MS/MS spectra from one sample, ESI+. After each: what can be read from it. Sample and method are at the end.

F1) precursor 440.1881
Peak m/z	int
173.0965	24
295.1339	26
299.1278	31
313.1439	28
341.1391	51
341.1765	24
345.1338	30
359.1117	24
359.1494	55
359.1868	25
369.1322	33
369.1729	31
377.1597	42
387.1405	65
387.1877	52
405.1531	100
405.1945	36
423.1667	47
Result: Likely formula C21H26O9 ([M+NH4]+, ion C21H30NO9+). It comes off at 3.6 min.
Peak formulas, by exact mass: 173.0965 = C12H13O+ | 295.1339 = C19H19O3+ | 299.1278 = C18H19O4+ | 313.1439 = C19H21O4+ | 341.1391 = C20H21O5+ loss of CH9NO4 | 345.1338 = C19H21O6+ loss of C2H9NO3 | 359.1494 = C20H23O6+ loss of CH7NO3 | 377.1597 = C20H25O7+ loss of CH5NO2 | 423.1667 = C21H27O9+ loss of NH3

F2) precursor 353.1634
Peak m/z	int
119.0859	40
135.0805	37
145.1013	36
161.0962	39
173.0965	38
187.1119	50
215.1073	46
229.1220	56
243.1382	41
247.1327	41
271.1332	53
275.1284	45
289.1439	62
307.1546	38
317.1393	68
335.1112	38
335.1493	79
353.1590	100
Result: Reads as metal adduct ion. It comes off at 3.6 min.

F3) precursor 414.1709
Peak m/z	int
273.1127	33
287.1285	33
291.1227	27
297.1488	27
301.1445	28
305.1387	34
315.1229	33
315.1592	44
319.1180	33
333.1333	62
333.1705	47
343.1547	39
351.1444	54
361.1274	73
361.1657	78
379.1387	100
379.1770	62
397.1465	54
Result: Reads as metal adduct ion. It comes off at 3.6 min.

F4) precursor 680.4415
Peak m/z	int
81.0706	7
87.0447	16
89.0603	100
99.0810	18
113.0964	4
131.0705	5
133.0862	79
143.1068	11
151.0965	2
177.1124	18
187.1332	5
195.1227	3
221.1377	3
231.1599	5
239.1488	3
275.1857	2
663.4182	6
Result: Tentatively OCCOCCOCCOCCOCCOCCOCCCCOCCOCCOCCOCCOCCOCCOCCO or a related isomer (C30H62O15, [M+NH4]+). Likely class: Organooxygen compounds. It comes off at 3.6 min.
Peak formulas, by exact mass: 81.0706 = C6H9+ | 87.0447 = C4H7O2+ | 89.0603 = C4H9O2+ | 99.0810 = C6H11O+ | 113.0964 = C7H13O+ | 131.0705 = C6H11O3+ | 133.0862 = C6H13O3+ | 143.1068 = C8H15O2+ | 177.1124 = C8H17O4+ | 187.1332 = C10H19O3+ | 231.1599 = C12H23O4+ | 663.4182 = C30H63O15+ loss of NH3
Structure candidates for C30H62O15 [M+NH4]+, most likely first: CCOCCOCCOCCOCCOCCOCCOCCOCCOCCOCCOCCOCCOCCOCCO, p=0.30 | OCCOCCOCCOCCOCCOCCOCCCCOCCOCCOCCOCCOCCOCCOCCO, p=0.17 | other, p=0.53

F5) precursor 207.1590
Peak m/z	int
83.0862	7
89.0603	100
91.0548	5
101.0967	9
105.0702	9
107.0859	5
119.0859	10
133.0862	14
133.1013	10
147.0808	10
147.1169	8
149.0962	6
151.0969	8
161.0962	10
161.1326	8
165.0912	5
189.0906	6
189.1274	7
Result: Tentatively Triethylene glycol monobutyl ether, CCCCOCCOCCOCCO or a related isomer (C10H22O4, [M+H]+). It comes off at 3.7 min.
Peak formulas, by exact mass: 83.0862 = C6H11+ | 89.0603 = C4H9O2+ | 91.0548 = C7H7+ | 101.0967 = C6H13O+ | 105.0702 = C8H9+ | 107.0859 = C8H11+ | 119.0859 = C9H11+ loss of CH12O4 | 133.0862 = C6H13O3+ loss of C4H10O | 151.0969 = C6H15O4+ loss of C4H8

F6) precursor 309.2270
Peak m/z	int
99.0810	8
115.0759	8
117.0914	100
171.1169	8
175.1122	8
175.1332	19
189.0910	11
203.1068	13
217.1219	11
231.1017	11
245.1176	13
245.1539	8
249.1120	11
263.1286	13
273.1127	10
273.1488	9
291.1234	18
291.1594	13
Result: Tentatively PPG (5), CC(O)COC(C)COC(C)COC(C)COC(C)CO or a related isomer (C15H32O6, [M+H]+). It comes off at 3.7 min.

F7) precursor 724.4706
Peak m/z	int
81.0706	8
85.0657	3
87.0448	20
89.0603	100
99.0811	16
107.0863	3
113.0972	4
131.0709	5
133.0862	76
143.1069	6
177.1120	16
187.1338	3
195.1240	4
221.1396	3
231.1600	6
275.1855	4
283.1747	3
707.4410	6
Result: Likely formula C32H66O16 ([M+NH4]+, ion C32H70NO16+). It comes off at 3.7 min.
Peak formulas, by exact mass: 81.0706 = C6H9+ | 87.0448 = C4H7O2+ | 89.0603 = C4H9O2+ | 99.0811 = C6H11O+ | 113.0972 = C7H13O+ | 131.0709 = C6H11O3+ | 133.0862 = C6H13O3+ | 143.1069 = C8H15O2+ | 177.1120 = C8H17O4+ | 231.1600 = C12H23O4+ | 707.4410 = C32H67O16+ loss of NH3

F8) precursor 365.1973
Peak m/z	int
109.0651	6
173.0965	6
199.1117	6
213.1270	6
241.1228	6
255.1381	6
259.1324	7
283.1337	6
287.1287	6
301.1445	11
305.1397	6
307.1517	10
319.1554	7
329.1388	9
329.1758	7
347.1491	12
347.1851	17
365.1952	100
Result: Reads as metal adduct ion. It comes off at 3.7 min.

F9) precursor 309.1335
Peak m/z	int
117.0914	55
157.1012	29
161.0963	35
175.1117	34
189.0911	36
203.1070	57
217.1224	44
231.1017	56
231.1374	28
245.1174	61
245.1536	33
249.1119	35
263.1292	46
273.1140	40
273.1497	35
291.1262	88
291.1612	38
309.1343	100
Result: Likely formula C16H20O6 ([M+H]+, ion C16H21O6+). It comes off at 3.7 min.
Peak formulas, by exact mass: 117.0914 = C6H13O2+ | 157.1012 = C12H13+ | 161.0963 = C11H13O+ | 175.1117 = C12H15O+ | 189.0911 = C12H13O2+ | 203.1070 = C13H15O2+ | 217.1224 = C14H17O2+ loss of C2H4O4 | 231.1017 = C14H15O3+ loss of C2H6O3 | 231.1374 = C15H19O2+ loss of CH2O4 | 245.1174 = C15H17O3+ loss of CH2O2 + H2O | 249.1119 = C14H17O4+ loss of C2H4O2 | 263.1292 = C15H19O4+ loss of CH2O2 | 273.1140 = C16H17O4+ loss of 2 H2O | 309.1343 = precursor

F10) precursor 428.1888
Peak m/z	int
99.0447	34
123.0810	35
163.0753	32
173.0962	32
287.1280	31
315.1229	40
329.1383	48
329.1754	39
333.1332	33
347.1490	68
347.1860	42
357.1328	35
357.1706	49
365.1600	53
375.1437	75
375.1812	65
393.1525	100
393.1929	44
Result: Likely formula C20H26O9 ([M+NH4]+, ion C20H30NO9+). It comes off at 3.8 min.
Peak formulas, by exact mass: 99.0447 = C5H7O2+ | 123.0810 = C8H11O+ | 163.0753 = C10H11O2+ | 173.0962 = C12H13O+ | 287.1280 = C17H19O4+ | 315.1229 = C18H19O5+ | 329.1383 = C19H21O5+ loss of CH9NO4 | 333.1332 = C18H21O6+ loss of C2H9NO3 | 347.1490 = C19H23O6+ loss of CH7NO3 | 357.1328 = C20H21O6+ loss of H9NO3 | 365.1600 = C19H25O7+ loss of CH5NO2 | 375.1437 = C20H23O7+ loss of 2 H2O + NH3

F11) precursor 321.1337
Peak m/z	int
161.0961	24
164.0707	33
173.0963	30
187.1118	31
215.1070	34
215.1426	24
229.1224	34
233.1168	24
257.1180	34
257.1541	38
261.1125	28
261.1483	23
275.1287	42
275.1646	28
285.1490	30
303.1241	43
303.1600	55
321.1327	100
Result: Likely formula C17H20O6 ([M+H]+, ion C17H21O6+). It comes off at 3.8 min.
Peak formulas, by exact mass: 161.0961 = C11H13O+ | 173.0963 = C12H13O+ | 187.1118 = C13H15O+ | 215.1070 = C14H15O2+ | 215.1426 = C15H19O+ | 229.1224 = C15H17O2+ loss of C2H4O4 | 233.1168 = C14H17O3+ loss of C3H4O3 | 257.1180 = C16H17O3+ loss of CH2O2 + H2O | 261.1125 = C15H17O4+ loss of C2H4O2 | 275.1287 = C16H19O4+ loss of CH2O2 | 303.1241 = C17H19O5+ loss of H2O | 321.1327 = precursor

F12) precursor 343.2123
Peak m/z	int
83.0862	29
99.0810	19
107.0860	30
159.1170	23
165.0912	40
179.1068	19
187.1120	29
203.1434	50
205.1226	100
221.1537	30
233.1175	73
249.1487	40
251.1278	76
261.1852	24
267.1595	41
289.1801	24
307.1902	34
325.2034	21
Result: Ion formula probably C18H31O6+. It comes off at 3.8 min.
Peak formulas, by exact mass: 83.0862 = C6H11+ | 99.0810 = C6H11O+ | 107.0860 = C8H11+ | 159.1170 = C12H15+ | 165.0912 = C10H13O2+ | 179.1068 = C11H15O2+ | 187.1120 = C13H15O+ | 221.1537 = C14H21O2+ | 249.1487 = C15H21O3+ loss of C3H10O3 | 261.1852 = C17H25O2+ loss of CH6O4 | 267.1595 = C15H23O4+ loss of C3H8O2 | 289.1801 = C18H25O3+ loss of 3 H2O | 307.1902 = C18H27O4+ loss of 2 H2O | 325.2034 = C18H29O5+ loss of H2O

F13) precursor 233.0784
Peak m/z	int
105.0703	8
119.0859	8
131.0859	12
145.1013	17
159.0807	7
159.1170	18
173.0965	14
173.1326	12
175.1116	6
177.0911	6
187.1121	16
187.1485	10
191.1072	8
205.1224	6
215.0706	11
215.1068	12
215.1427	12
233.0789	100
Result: Likely formula C11H14O4 ([M+Na]+, ion C11H14NaO4+). It comes off at 3.8 min.

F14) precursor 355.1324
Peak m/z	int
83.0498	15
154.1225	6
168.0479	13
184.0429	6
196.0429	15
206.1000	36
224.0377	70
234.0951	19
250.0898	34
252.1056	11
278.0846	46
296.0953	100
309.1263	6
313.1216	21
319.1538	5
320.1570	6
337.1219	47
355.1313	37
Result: Tentative formulas, best first: C16H23N2O5S+ (score 0.58, explains 90%). The first would be C16H22N2O5S as [M+H]+. If C16H23N2O5S+: assigned ions: 337.1219 C16H21N2O4S+, 313.1216 C14H21N2O4S+, 309.1263 C15H21N2O3S+, 296.0953 C14H18NO4S+, 278.0846 C14H16NO3S+, 252.1056 C13H18NO2S+, 250.0898 C13H16NO2S+, 234.0951 C13H16NOS+, 224.0377 C10H10NO3S+, 206.1000 C12H16NS+, 196.0429 C9H10NO2S+, 184.0429 C8H10NO2S+, 168.0479 C8H10NOS+, 154.1225 C9H16NO+, 83.0498 C5H7O+. Mass differences fit H2O to 337.1219, C2H2O to 313.1216. It comes off at 3.9 min.

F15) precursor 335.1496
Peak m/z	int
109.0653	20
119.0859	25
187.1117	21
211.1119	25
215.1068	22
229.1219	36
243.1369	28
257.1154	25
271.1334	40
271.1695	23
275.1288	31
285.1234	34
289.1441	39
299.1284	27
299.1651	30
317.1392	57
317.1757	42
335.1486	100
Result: Likely formula C18H22O6 ([M+H]+, ion C18H23O6+). It comes off at 3.9 min.
Peak formulas, by exact mass: 109.0653 = C7H9O+ | 119.0859 = C9H11+ | 187.1117 = C13H15O+ | 211.1119 = C15H15O+ | 215.1068 = C14H15O2+ | 229.1219 = C15H17O2+ | 271.1334 = C17H19O3+ loss of CH2O2 + H2O | 275.1288 = C16H19O4+ loss of C2H4O2 | 289.1441 = C17H21O4+ loss of CH2O2 | 299.1284 = C18H19O4+ loss of 2 H2O | 317.1392 = C18H21O5+ loss of H2O | 335.1486 = precursor

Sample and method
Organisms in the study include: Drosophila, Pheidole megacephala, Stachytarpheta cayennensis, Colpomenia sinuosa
Mass spectrometer: Q Exactive
Sample: material: seawater dissolved organic matter; extract: methanol (100%); method: C18 reverse phase, positive mode, Q Exactive; latitude and longitude as deposited: 21.64 N, 158.06 W
Data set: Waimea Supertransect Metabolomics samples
